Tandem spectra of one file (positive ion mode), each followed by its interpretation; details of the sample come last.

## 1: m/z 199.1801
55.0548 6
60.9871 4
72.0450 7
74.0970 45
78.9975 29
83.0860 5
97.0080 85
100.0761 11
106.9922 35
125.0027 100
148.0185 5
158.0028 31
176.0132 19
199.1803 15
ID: Likely formula C11H22N2O ([M+H]+, ion C11H23N2O+). Some main peaks are unassigned, so the spectrum may be mixed. RT = 7.6 min

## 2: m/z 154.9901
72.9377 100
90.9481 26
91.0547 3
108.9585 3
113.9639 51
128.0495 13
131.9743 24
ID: Likely inorganic or metal-containing ion. (p = 0.80). RT = 7.6 min

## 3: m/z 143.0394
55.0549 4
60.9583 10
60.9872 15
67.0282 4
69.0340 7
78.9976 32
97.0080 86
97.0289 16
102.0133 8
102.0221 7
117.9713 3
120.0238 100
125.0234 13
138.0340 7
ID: Fragments with one fitting formula: 69.0340 C4H5O+. No confident formula. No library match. RT = 7.8 min

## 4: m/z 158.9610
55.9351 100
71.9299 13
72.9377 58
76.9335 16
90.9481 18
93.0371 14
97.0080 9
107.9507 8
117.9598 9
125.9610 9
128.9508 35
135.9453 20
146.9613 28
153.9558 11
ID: Likely inorganic or metal-containing ion. (p = 0.80). RT = 7.8 min

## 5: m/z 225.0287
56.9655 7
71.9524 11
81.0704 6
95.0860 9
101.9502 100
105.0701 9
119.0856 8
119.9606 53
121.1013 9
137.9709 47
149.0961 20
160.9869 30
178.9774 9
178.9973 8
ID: Likely inorganic or metal-containing ion. A better scan would help confirm this. (p = 0.78). RT = 7.8 min

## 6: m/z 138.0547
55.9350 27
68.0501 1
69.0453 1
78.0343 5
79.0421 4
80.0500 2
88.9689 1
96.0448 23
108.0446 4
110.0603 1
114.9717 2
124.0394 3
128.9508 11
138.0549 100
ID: The ion is C7H8NO2+. Class: Pyridines and derivatives. (p = 1.00). RT = 7.8 min.
Peaks: 78.0343: C5H4N+ loss of C2H4O2; 79.0421: C5H5N+•; 80.0500: C5H6N+ loss of C2H2O2; 96.0448: C5H6NO+ loss of C2H2O; 108.0446: C6H6NO+ loss of CH2O; 110.0603: C6H8NO+ loss of CO; 124.0394: C6H6NO2+ loss of CH2; 138.0549: precursor

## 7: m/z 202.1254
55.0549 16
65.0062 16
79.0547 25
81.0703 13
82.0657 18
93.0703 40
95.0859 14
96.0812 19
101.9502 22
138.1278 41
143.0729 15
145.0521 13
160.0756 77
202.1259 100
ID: [M+H]+ of C10H19NOS; best candidate, uncertain: 9-methanesulfinylnonanenitrile, C[S+]([O-])CCCCCCCCC#N. Class: Sulfoxides. (p = 0.63). RT = 7.7 min.
Peaks: 55.0549: C4H7+ loss of C6H13NOS; 65.0062: CH5OS+ loss of C9H15N; 79.0547: C6H7+ loss of C4H13NOS; 81.0703: C6H9+ loss of C4H11NOS; 82.0657: C5H8N+ loss of C5H12OS; 93.0703: C7H9+ loss of C3H11NOS; 95.0859: C7H11+ loss of C3H9NOS; 96.0812: C6H10N+ loss of C4H10OS; 138.1278: C9H16N+ loss of CH4OS; 202.1259: precursor
Ranked candidates for C10H19NOS [M+H]+: 9-methanesulfinylnonanenitrile, C[S+]([O-])CCCCCCCCC#N (63%); something else (37%)

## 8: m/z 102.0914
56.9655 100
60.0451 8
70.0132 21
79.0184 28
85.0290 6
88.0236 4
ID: Tentative composition C5H12NO+. This spectrum alone may not be enough to confirm it. Some main peaks are unassigned, so the spectrum may be mixed. RT = 7.8 min

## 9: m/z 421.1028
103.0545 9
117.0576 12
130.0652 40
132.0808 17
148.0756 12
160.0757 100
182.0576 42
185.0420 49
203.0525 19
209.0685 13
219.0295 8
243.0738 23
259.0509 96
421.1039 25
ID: Tentatively COc1cccc2[nH]cc(CC(=NO)SC3OC(CO)C(O)C(O)C3O)c12 or a related isomer (C17H22N2O7S, [M+Na]+). (p = 0.51). RT = 7.9 min.
Peaks: 103.0545: C8H7+; 117.0576: C8H7N+•; 130.0652: C9H8N+; 132.0808: C9H10N+; 148.0756: C9H10NO+; 160.0757: C10H10NO+; 182.0576: C10H9NNaO+; 209.0685: C11H10N2NaO+; 243.0738: C11H12N2NaO3+ loss of C6H10O4S; 259.0509: C11H12N2NaO2S+ loss of C6H10O5; 421.1039: precursor
Ranked candidates for C17H22N2O7S [M+Na]+: COc1cccc2[nH]cc(CC(=NO)SC3OC(CO)C(O)C(O)C3O)c12 (22%); COn1cc(CC(=NO)SC2OC(CO)C(O)C(O)C2O)c2ccccc21 (in silico) (4%); something else (74%)

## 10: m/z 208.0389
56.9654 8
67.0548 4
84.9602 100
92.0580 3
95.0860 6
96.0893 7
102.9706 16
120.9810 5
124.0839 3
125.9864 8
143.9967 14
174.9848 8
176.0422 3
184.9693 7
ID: Probably not a sample metabolite as such: calcium adduct ion, CaC7H10N3O2+. (p = 0.60). RT = 7.6 min

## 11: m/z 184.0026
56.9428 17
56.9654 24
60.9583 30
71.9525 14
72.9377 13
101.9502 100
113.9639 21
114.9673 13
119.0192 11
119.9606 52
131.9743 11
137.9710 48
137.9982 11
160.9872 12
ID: Likely inorganic or metal-containing ion. (p = 0.80). RT = 7.7 min

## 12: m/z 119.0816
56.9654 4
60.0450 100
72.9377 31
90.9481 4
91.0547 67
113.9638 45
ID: Tentative composition C4H11N2O2+. Some main peaks are unassigned, so the spectrum may be mixed. RT = 7.7 min

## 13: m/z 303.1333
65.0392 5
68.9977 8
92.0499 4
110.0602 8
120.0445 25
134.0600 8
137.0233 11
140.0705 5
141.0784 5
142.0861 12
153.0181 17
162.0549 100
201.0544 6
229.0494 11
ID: Tentative formulas, best first: C16H19N2O4+, score 0.84. The first would be C16H18N2O4 as [M+H]+. Under C16H19N2O4+: fragment formulas: 229.0494 C13H9O4+, 201.0544 C12H9O3+, 162.0549 C9H8NO2+, 153.0181 C7H5O4+, 142.0861 C7H12NO2+, 140.0705 C7H10NO2+, 137.0233 C7H5O3+, 134.0600 C8H8NO+, 120.0445 C7H6NO+, 110.0602 C6H8NO+, 92.0499 C6H6N+, 68.9977 C3HO2+, 65.0392 C5H5+. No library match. RT = 7.9 min

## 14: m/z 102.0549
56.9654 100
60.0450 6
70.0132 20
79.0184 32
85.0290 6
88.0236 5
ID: Tentative composition C4H8NO2+. Some main peaks are unassigned, so the spectrum may be mixed. RT = 7.5 min

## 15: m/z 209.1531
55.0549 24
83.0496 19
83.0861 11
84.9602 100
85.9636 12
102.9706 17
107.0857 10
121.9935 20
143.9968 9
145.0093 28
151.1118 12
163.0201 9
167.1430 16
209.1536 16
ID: The ion is C13H21O2+. A better scan would help confirm this. Some main peaks are unassigned, so the spectrum may be mixed. RT = 7.7 min

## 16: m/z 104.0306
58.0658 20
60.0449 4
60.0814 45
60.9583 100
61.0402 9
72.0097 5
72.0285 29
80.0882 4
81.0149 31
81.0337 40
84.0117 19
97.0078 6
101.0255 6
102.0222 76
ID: No confident formula. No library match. RT = 7.8 min

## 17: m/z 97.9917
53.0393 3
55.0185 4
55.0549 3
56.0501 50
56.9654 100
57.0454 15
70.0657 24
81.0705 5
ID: No confident formula. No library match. RT = 7.8 min

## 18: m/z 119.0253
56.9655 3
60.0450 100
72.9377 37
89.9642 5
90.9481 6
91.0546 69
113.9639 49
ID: No confident formula. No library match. RT = 7.8 min

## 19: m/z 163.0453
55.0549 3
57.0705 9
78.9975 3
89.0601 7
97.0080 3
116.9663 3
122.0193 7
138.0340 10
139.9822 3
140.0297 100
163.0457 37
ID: No confident formula. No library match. RT = 7.8 min

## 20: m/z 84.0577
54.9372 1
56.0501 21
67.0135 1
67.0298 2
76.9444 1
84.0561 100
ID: Likely formula C3H5N3 ([M+H]+, ion C3H6N3+). RT = 7.5 min

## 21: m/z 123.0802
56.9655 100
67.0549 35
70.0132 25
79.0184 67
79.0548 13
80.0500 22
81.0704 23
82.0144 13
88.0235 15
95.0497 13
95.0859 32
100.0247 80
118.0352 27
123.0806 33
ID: Likely formula C8H10O ([M+H]+, ion C8H11O+). Some main peaks are unassigned, so the spectrum may be mixed. RT = 7.6 min

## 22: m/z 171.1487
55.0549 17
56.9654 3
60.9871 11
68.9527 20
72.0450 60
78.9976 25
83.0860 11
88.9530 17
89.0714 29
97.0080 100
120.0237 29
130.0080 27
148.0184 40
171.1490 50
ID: The ion is C9H19N2O+. Some main peaks are unassigned, so the spectrum may be mixed. RT = 7.7 min

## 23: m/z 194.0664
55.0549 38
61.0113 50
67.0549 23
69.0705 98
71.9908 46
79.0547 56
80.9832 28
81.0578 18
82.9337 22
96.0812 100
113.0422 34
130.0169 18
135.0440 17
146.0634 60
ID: Tentative composition C7H16NOS2+. (p = 0.57). RT = 7.8 min.
Peaks: 55.0549: C4H7+ loss of C3H9NOS2; 61.0113: C2H5S+ loss of C5H11NOS; 67.0549: C5H7+ loss of C2H9NOS2; 69.0705: C5H9+ loss of C2H7NOS2; 71.9908: C2H2NS+ loss of C5H14OS; 79.0547: C6H7+ loss of CH9NOS2; 80.9832: CH5S2+ loss of C6H11NO; 96.0812: C6H10N+ loss of CH6OS2; 113.0422: C6H9S+ loss of CH7NOS; 146.0634: C6H12NOS+ loss of CH4S
Ranked candidates for C7H15NOS2 [M+H]+: N-hydroxy-6-methylsulfanylhexanethioamide, CSCCCCCC(=S)NO (6%); CSCCCCCC(=N)SO (in silico) (6%); something else (88%)

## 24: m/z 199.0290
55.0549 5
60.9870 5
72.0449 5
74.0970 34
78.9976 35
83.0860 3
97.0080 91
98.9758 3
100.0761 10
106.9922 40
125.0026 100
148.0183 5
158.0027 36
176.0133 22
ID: Fragments with one fitting formula: 72.0449 C3H6NO+. No confident formula. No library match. RT = 7.5 min

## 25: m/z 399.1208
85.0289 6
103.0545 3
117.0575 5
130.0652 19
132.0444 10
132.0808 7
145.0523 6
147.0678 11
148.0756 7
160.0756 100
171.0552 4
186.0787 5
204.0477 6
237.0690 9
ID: Tentatively COc1cccc2[nH]cc(CC(=NO)SC3OC(CO)C(O)C(O)C3O)c12 or a related isomer (C17H22N2O7S, [M+H]+). (p = 0.52). RT = 7.9 min.
Peaks: 85.0289: C4H5O2+; 130.0652: C9H8N+; 132.0444: C8H6NO+; 132.0808: C9H10N+; 147.0678: C9H9NO+•; 148.0756: C9H10NO+; 160.0756: C10H10NO+; 204.0477: C11H10NOS+ loss of C6H13NO6; 237.0690: C11H13N2O2S+ loss of C6H10O5
Ranked candidates for C17H22N2O7S [M+H]+: COc1cccc2[nH]cc(CC(=NO)SC3OC(CO)C(O)C(O)C3O)c12 (26%); COc1cccc2[nH]cc(CC(S)=NOC3OC(CO)C(O)C(O)C3O)c12 (in silico) (4%); something else (70%)

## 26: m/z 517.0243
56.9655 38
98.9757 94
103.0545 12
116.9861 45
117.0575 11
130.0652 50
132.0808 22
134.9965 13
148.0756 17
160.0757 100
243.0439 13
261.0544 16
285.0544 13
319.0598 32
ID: Probably not a sample metabolite as such: calcium adduct ion, CaC17H16N3O12Na+. (p = 0.52). RT = 7.9 min

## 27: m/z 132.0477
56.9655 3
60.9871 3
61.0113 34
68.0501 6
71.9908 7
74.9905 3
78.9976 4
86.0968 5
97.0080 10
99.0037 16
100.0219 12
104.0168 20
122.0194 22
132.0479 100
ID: Tentative composition C5H10NOS+. (p = 0.54). RT = 7.6 min.
Peaks: 61.0113: C2H5S+ loss of C3H5NO; 68.0501: C4H6N+ loss of CH4OS; 71.9908: C2H2NS+ loss of C3H8O; 74.9905: C2H3OS+ loss of C3H7N; 100.0219: C4H6NS+ loss of CH4O; 104.0168: C3H6NOS+ loss of C2H4; 132.0479: precursor
Ranked candidates for C5H9NOS [M+H]+: 3-cyanopropyl-methyl-oxidosulfanium, C[S+]([O-])CCCC#N (41%); something else (59%)

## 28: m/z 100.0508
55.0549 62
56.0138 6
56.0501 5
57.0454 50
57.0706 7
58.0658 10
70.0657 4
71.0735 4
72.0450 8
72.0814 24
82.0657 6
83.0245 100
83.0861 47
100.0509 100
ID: Tentative composition C3H6N3O+. (p = 0.80). RT = 7.7 min.
Peaks: 56.0138: C2H2NO+ loss of CH4N2; 57.0454: C2H5N2+ loss of HNCO; 83.0245: C3H3N2O+ loss of NH3; 100.0509: precursor

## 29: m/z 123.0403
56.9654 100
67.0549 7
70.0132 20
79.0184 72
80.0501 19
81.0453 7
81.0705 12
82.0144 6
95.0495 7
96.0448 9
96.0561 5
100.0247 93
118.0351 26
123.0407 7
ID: Fragments with one fitting formula: 67.0549 C5H7+. No confident formula. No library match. RT = 7.9 min

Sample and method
Sample origin: Arabidopsis thaliana
Mass spectrometer: Q Exactive
This injection: treatment: wounding; material: leaves; setting: ambient light; extract: methanol-water (1:1); time: 1 h after wounding; genotype: sulfotransferase 2a mutant; method: C18 reverse phase, positive ESI, Q Exactive
Title: Athaliana WT mutant 0-6h positive mode
